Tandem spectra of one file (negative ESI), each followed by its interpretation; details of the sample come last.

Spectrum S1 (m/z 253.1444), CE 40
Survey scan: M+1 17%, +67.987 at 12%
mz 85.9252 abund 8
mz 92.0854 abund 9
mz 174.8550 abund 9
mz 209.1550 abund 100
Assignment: Likely formula C14H22O4 ([M-H]-, ion C14H21O4-). It comes off at 700 s.
Fragment ions: 209.1550 C13H21O2- (loss of CO2)
Chance of each structure for C14H22O4 [M-H]-: C=C1C(=O)OC(CCCCCCCC)C1C(=O)O: 0.12; none of these: 0.88

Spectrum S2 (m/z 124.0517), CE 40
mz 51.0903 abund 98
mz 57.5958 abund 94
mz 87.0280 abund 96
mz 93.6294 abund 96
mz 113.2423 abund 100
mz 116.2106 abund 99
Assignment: Best ion formula, uncertain: C5H6N3O-. This scan alone may not settle the call. Much of the strong signal is not assigned to this ion. The spectrum may be mixed. It comes off at 703 s.

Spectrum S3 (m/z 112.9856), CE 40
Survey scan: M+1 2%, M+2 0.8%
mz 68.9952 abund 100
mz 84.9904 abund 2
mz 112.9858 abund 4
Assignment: Likely Trifluoroacetic acid, O=C(O)C(F)(F)F (C2HF3O2, [M-H]-). Class: Carboxylic acids and derivatives. It comes off at 703 s.
Fragment ions: 112.9858 precursor; 68.9952 CF3- (loss of CO2)
Chance of each structure for C2HF3O2 [M-H]-: Trifluoroacetic acid, O=C(O)C(F)(F)F: 0.81; none of these: 0.19

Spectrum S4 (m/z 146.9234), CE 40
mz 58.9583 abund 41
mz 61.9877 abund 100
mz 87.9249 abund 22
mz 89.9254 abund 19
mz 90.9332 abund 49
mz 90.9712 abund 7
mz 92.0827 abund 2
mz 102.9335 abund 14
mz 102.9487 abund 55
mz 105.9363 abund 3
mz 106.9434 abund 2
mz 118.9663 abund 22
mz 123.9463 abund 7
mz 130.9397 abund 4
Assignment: Likely inorganic or metal-containing ion. The spectrum may be mixed. It comes off at 703 s.

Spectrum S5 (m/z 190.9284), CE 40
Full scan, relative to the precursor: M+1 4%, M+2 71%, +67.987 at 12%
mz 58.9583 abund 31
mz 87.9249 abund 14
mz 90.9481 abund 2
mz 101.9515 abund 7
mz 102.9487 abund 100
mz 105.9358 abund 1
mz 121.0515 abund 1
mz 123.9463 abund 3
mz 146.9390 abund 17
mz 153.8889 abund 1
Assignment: Likely inorganic or metal-containing ion. It comes off at 709 s.

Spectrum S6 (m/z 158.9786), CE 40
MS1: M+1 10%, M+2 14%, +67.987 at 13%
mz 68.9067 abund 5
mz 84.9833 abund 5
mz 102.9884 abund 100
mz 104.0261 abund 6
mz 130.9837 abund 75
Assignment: Likely magnesium adduct ion: MgC3H3O6-. This scan alone may not settle the call. It comes off at 709 s.

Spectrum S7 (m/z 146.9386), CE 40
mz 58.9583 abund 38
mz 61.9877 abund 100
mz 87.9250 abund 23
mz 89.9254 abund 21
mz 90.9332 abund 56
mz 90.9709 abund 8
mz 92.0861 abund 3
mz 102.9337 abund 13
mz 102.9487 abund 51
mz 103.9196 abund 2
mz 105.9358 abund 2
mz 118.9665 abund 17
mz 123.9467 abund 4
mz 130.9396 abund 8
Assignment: Likely inorganic or metal-containing ion. The spectrum may be mixed. It comes off at 711 s.

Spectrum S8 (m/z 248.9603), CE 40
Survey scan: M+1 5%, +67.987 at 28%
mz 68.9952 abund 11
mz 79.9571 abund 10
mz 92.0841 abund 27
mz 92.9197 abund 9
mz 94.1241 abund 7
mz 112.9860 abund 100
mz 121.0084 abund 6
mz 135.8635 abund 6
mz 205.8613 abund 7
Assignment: Likely inorganic or metal-containing ion. This scan alone may not settle the call. It comes off at 712 s.

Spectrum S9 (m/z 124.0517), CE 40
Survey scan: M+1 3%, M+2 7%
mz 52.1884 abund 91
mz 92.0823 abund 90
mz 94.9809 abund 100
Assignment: Ion formula C5H6N3O-; adduct and structure open. This scan alone may not settle the call. It comes off at 714 s.

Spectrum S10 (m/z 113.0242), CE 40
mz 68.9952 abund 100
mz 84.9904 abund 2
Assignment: Likely formula C5H6O3 ([M-H]-, ion C5H5O3-). Much of the strong signal is not assigned to this ion. The spectrum may be mixed. It comes off at 718 s.

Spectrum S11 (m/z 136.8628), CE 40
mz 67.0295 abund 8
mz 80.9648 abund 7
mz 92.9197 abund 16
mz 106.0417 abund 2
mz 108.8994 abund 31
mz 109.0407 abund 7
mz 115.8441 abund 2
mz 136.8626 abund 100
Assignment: Likely inorganic or metal-containing ion. The spectrum may be mixed. It comes off at 719 s.

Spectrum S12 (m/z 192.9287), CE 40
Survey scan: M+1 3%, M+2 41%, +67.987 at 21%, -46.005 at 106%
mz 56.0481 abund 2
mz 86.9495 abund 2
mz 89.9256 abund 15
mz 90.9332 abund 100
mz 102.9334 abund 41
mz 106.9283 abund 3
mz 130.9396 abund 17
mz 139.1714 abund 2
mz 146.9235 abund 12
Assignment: Likely inorganic or metal-containing ion. It comes off at 720 s.

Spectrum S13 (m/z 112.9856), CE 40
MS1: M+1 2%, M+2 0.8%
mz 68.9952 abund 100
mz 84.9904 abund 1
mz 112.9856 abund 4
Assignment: Likely Trifluoroacetic acid, O=C(O)C(F)(F)F (C2HF3O2, [M-H]-). Class: Carboxylic acids and derivatives. It comes off at 735 s.
Fragment ions: 112.9856 precursor; 68.9952 CF3- (loss of CO2)
Chance of each structure for C2HF3O2 [M-H]-: Trifluoroacetic acid, O=C(O)C(F)(F)F: 0.81; none of these: 0.19

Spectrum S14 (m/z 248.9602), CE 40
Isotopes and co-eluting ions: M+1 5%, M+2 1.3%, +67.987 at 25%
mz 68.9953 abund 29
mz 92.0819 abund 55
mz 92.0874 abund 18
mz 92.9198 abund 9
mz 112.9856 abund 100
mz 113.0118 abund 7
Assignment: Ion formula C10H2O6P-; adduct and structure open. May be an in-source fragment. Much of the strong signal is not assigned to this ion. It comes off at 744 s.

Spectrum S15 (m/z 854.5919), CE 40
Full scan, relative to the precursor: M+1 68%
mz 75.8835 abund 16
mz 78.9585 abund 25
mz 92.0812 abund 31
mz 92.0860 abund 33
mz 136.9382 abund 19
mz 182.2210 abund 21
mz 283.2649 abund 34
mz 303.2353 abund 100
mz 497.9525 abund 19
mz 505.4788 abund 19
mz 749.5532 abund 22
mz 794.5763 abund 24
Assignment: Ion formula C47H85NO10P-; adduct and structure open. It comes off at 746 s.

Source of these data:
Sample origin: Canis lupus familiaris
Acquired on: Thermo Q Exactive Orbitrap
Material: serum
This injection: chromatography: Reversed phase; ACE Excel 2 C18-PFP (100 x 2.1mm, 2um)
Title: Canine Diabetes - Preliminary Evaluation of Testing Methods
